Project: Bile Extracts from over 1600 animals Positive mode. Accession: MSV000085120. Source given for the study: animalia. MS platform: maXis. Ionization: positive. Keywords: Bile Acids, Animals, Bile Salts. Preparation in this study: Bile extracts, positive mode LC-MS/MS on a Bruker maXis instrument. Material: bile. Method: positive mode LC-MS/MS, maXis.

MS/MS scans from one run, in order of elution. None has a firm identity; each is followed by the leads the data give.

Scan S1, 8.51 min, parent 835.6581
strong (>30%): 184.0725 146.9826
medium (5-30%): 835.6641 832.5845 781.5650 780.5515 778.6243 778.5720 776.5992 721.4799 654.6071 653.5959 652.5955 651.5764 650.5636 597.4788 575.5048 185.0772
Ion formula C47H93N2NaO6P+; adduct and structure open. Class: Sphingolipids. A better scan would help confirm this.
Peaks:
m/z 776.5992 C44H84NNaO6P+ (C3H9N lost)
m/z 835.6641 precursor

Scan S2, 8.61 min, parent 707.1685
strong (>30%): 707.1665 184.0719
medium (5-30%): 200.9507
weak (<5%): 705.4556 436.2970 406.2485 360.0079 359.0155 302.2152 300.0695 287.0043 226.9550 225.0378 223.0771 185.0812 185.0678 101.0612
Reads as siloxane background ion. A better scan would help confirm this.

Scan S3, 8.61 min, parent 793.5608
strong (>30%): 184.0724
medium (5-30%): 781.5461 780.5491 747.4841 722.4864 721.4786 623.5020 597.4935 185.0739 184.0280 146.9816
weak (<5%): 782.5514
Tentative composition C45H79NO8P+.

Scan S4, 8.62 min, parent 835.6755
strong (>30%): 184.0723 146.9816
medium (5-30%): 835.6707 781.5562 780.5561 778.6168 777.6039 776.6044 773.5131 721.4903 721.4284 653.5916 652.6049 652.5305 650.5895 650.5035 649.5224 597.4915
Tentatively the lipid SM 44:4;O3 (C49H93N2O7P, [M+H-H2O]+). A better scan would help confirm this.
Peaks:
m/z 184.0723 C5H15NO4P+
m/z 649.5224 C35H74N2O6P+
m/z 652.6049 C44H78NO2+
m/z 778.6168 C46H85NO6P+ (C3H7N lost)

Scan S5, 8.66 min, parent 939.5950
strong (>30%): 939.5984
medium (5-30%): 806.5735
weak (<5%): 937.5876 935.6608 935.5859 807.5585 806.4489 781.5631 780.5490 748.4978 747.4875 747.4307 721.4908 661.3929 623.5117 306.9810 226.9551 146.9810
Tentative composition C49H89NaO13P+. A better scan would help confirm this.

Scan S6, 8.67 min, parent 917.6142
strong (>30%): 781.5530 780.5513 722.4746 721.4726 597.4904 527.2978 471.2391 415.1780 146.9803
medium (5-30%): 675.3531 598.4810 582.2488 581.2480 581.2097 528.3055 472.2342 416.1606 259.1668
Tentatively CC(C)(C)c1cc(CCC(=O)OCC(CO)(COC(=O)CCc2cc(C(C)(C)C)c(O)c(C(C)(C)C)c2)COC(=O)CCc2cc(C(C)(C)C)c(O)c(C(C)(C)C)c2)cc(C(C)(C)C)c1O (C56H84O10, [M+H]+). A better scan would help confirm this.
Structure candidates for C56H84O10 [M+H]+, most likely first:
CC(C)(C)c1cc(CCC(=O)OCC(CO)(COC(=O)CCc2cc(C(C)(C)C)c(O)c(C(C)(C)C)c2)COC(=O)CCc2cc(C(C)(C)C)c(O)c(C(C)(C)C)c2)cc(C(C)(C)C)c1O: 68%
none of these: 32%
Peaks:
m/z 259.1668 C17H23O2+
m/z 415.1780 C23H27O7+
m/z 471.2391 C27H35O7+
m/z 527.2978 C31H43O7+
m/z 597.4904 C39H65O4+
m/z 675.3531 C40H51O9+
m/z 721.4726 C44H65O8+

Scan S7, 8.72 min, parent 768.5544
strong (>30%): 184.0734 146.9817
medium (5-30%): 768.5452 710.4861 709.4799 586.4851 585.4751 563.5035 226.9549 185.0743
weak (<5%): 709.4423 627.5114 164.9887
Tentative composition C43H79NO8P+. Class: Glycerophospholipids.
Peaks:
m/z 184.0734 C5H15NO4P+
m/z 563.5035 C36H67O4+
m/z 586.4851 C37H64NO4+
m/z 627.5114 C37H72O5P+
m/z 709.4799 C40H70O8P+ (C3H9N lost)
m/z 768.5452 precursor

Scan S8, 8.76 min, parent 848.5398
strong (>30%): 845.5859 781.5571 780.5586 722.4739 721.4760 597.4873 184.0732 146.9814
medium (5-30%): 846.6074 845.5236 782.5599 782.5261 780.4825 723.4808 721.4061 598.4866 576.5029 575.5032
Tentative composition C45H80NNaO10P+. This ion alone may not settle the call.
Peaks:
m/z 146.9814 C2H5NaO4P+
m/z 721.4061 C37H63NaO10P+

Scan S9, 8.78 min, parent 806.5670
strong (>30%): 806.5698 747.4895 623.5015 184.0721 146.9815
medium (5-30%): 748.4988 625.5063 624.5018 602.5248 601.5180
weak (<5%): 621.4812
Tentative composition C44H82NNaO8P+. Class: Glycerophospholipids.
Peaks:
m/z 146.9815 C2H5NaO4P+
m/z 747.4895 C41H73NaO8P+ (C3H9N lost)
m/z 806.5698 precursor

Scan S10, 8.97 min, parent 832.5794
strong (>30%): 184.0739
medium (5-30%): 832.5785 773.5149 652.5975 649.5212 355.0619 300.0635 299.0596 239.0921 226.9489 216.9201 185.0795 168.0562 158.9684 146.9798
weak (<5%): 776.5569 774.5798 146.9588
C48H83NO8P+; most likely C48H82NO8P as [M+H]+. No structure assigned. Class: Glycerophospholipids.
Peaks:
m/z 158.9684 CH4O7P+
m/z 239.0921 C12H15O5+
m/z 773.5149 C45H74O8P+ (C3H9N lost)
m/z 776.5569 C45H79NO7P+ (C3H4O lost)
m/z 832.5785 precursor

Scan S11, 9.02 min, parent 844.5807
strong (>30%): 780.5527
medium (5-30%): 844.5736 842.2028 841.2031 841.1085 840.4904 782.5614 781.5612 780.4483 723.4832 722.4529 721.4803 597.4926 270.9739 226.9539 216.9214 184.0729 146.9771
Tentative composition C47H84NNaO8P+.

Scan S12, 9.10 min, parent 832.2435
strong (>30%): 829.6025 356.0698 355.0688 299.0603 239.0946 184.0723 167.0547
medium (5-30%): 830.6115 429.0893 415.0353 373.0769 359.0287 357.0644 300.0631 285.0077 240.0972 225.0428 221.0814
Reads as siloxane background ion.

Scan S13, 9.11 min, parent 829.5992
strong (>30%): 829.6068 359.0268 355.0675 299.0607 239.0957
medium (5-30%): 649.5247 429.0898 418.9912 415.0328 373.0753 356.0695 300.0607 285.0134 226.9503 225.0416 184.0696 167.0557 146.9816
Reads as siloxane background ion.

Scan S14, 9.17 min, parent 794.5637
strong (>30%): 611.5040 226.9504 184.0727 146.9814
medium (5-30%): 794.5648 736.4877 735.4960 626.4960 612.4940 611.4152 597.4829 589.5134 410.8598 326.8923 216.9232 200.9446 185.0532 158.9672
C43H82NNaO8P+; most likely C43H82NO8P as [M+Na]+. No structure assigned. Class: Glycerophospholipids.
Peaks:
m/z 146.9814 C2H5NaO4P+
m/z 735.4960 C40H73NaO8P+ (C3H9N lost)
m/z 736.4877 C39H72NNaO8P+ (C4H10 lost)
m/z 794.5648 precursor

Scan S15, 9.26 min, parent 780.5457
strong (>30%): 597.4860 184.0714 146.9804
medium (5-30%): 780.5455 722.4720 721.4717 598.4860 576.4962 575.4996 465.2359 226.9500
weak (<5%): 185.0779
Tentative composition C42H80NNaO8P+. Class: Glycerophospholipids.
Peaks:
m/z 146.9804 C2H5NaO4P+
m/z 185.0779 C7H14NaO4+
m/z 465.2359 C23H39NaO6P+
m/z 721.4717 C39H71NaO8P+ (C3H9N lost)
m/z 722.4720 C38H70NNaO8P+ (C4H10 lost)
m/z 780.5455 precursor

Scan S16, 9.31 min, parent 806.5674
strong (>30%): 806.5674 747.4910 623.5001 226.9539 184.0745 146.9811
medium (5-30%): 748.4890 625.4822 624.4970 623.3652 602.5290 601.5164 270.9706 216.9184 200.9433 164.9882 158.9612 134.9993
Ion formula C46H81NO8P+; adduct and structure open. Class: Glycerophospholipids. A better scan would help confirm this.
Peaks:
m/z 601.5164 C39H69O4+
m/z 623.3652 C34H56O8P+
m/z 747.4910 C43H72O8P+ (C3H9N lost)
m/z 748.4890 C42H71NO8P+ (C4H10 lost)
m/z 806.5674 precursor

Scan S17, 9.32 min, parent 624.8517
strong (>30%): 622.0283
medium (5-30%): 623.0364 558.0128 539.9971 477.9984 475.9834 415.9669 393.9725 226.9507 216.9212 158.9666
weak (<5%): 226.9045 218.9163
Reads as inorganic or metal-containing ion. A better scan would help confirm this.

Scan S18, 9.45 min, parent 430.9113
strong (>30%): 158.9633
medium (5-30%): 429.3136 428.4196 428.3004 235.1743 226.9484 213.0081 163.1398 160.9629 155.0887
Reads as salt cluster ion (C6O6F9Na4+).

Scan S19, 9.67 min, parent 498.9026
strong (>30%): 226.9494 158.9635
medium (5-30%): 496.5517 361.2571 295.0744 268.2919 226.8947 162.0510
Reads as inorganic or metal-containing ion.

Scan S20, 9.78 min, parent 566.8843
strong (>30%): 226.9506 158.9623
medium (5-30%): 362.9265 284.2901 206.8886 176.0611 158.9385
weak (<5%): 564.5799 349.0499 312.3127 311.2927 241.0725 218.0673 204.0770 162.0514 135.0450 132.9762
Reads as inorganic or metal-containing ion.

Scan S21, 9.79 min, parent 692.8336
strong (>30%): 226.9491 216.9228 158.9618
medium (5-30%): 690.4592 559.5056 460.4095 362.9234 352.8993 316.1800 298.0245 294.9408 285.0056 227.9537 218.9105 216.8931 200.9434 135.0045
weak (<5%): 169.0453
Reads as inorganic or metal-containing ion.

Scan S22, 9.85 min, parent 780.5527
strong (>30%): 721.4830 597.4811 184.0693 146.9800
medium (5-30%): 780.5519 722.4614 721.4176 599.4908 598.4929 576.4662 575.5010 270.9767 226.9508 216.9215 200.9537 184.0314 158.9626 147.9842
Tentative composition C44H79NO8P+.

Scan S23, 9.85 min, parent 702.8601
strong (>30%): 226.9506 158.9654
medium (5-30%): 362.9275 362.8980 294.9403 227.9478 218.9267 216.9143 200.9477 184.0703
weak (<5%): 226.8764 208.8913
Reads as salt cluster ion (C7H14O21P2Na9+).

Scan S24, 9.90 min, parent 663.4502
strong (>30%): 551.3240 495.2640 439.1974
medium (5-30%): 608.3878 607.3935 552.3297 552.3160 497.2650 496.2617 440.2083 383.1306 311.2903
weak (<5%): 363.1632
[M+H]+ of C42H63O4P, probably Tris(2,4-di-tert-butylphenyl)phosphate, CC(C)(C)c1ccc(OP(=O)(Oc2ccc(C(C)(C)C)cc2C(C)(C)C)Oc2ccc(C(C)(C)C)cc2C(C)(C)C)c(C(C)(C)C)c1. Class: Organic phosphoric acids and derivatives.
Structure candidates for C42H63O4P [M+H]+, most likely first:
Tris(2,4-di-tert-butylphenyl)phosphate, CC(C)(C)c1ccc(OP(=O)(Oc2ccc(C(C)(C)C)cc2C(C)(C)C)Oc2ccc(C(C)(C)C)cc2C(C)(C)C)c(C(C)(C)C)c1: 82%
none of these: 18%
Peaks:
m/z 495.2640 C30H40O4P+
m/z 551.3240 C34H48O4P+
m/z 607.3935 C38H56O4P+ (C4H8 lost)

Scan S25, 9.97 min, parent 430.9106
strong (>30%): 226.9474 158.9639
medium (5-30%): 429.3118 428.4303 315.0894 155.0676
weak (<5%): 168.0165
Reads as inorganic or metal-containing ion.
